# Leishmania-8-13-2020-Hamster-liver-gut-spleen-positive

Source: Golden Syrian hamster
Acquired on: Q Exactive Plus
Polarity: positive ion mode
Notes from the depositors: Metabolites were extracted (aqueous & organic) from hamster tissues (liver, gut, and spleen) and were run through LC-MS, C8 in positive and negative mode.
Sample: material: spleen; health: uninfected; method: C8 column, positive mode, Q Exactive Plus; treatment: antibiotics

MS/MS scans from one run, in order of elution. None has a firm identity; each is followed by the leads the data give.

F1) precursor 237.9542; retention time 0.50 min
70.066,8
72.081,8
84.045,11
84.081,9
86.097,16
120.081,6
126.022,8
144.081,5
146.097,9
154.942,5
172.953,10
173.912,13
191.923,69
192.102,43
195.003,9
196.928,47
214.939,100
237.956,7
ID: Probably not a sample metabolite as such: iron adduct ion, FeC6H4N3O4+. Confidence 0.65.

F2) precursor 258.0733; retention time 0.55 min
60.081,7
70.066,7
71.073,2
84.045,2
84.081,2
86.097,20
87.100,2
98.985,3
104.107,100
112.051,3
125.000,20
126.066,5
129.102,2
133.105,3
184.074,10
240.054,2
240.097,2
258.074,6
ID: Likely pantothenic acid, CC(C)(CO)C(O)C(=O)NCCC(=O)O (C9H17NO5, [M+K]+). Another ion of the same compound would help confirm this. Confidence 0.78.
Peak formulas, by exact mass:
- m/z 60.081 C3H10N+
- m/z 70.066 C4H8N+
- m/z 86.097 C5H12N+
- m/z 104.107 C5H14NO+
- m/z 125.000 C4H6KO2+
- m/z 184.074 C7H15KNO2+ (C2H2O3 lost)
- m/z 258.074 C9H17KNO5+ (precursor)

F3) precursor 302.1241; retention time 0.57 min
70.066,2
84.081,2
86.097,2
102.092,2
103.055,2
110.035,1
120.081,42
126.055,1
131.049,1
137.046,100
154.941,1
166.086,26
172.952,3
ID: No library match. No formula scored well. Low-mass fragments fit 120.081 C8H10N+. Possible markers: 120.081 (phenylalanine immonium).

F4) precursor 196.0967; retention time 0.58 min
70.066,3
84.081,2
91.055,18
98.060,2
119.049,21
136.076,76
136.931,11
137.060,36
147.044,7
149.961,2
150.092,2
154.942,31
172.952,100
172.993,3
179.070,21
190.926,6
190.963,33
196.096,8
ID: Composition C10H14NO3+; not identified further. Some main peaks are unassigned, so the spectrum may be mixed.

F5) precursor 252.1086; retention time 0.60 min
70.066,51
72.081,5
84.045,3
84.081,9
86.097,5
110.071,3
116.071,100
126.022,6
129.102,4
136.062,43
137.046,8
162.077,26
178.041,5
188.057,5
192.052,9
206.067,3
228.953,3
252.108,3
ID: C10H14N5O3+; most likely C10H13N5O3 as [M+H]+. No structure assigned. A better scan would help confirm this. Confidence 0.85.
Structure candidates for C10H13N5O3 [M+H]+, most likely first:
- Deoxyadenosine, Nc1ncnc2c1ncn2C1CC(O)C(CO)O1 (0.30)
- not listed (0.70)
Peak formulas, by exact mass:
- m/z 70.066 C4H8N+
- m/z 72.081 C4H10N+
- m/z 84.081 C5H10N+
- m/z 116.071 C5H10NO2+
- m/z 136.062 C5H6N5+
- m/z 137.046 C5H5N4O+
- m/z 162.077 C7H8N5+ (C3H6O3 lost)
- m/z 188.057 C8H6N5O+ (C2H8O2 lost)
- m/z 192.052 C7H6N5O2+ (C3H8O lost)
- m/z 252.108 C10H14N5O3+ (precursor)

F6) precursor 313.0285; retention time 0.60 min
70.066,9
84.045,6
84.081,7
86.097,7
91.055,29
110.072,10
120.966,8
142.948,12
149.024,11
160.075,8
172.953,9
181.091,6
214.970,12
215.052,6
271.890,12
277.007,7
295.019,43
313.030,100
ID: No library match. No formula scored well. Losses from the precursor: H2O to 295.019, H3PO4 to 215.052. Low-mass fragments fit 110.072 C5H8N3+, 91.055 C7H7+, 86.097 C5H12N+, 84.081 C5H10N+, 84.045 C4H6NO+, 70.066 C4H8N+. Possible markers: 110.072 (histidine immonium), 91.055 (benzyl or tropylium), 86.097 (leucine or isoleucine immonium).

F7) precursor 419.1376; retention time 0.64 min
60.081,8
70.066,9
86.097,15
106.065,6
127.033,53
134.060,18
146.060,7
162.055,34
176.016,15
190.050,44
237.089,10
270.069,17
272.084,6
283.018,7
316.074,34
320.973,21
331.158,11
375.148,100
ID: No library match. Candidate ion formulas, none certain: C19H23N4O5S+ 0.42. Low-mass fragments fit 106.065 C7H8N+, 86.097 C5H12N+, 70.066 C4H8N+, 60.081 C3H10N+.

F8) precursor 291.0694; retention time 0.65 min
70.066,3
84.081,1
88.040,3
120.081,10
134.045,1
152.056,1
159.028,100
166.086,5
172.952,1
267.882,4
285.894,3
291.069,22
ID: Likely Inosine, O=c1nc[nH]c2c1ncn2C1OC(CO)C(O)C1O (C10H12N4O5, [M+Na]+). Likely class: Purine nucleosides. Confidence 0.76.
Structure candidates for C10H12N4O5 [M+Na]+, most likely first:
- Inosine, O=c1nc[nH]c2c1ncn2C1OC(CO)C(O)C1O (0.76)
- Allopurinol riboside, OCC1OC(n2ncc3c(O)ncnc32)C(O)C1O (0.04)
- not listed (0.20)
Peak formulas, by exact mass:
- m/z 120.081 C8H10N+
- m/z 159.028 C5H4N4NaO+
- m/z 166.086 C9H12NO2+
- m/z 291.069 C10H12N4NaO5+ (precursor)
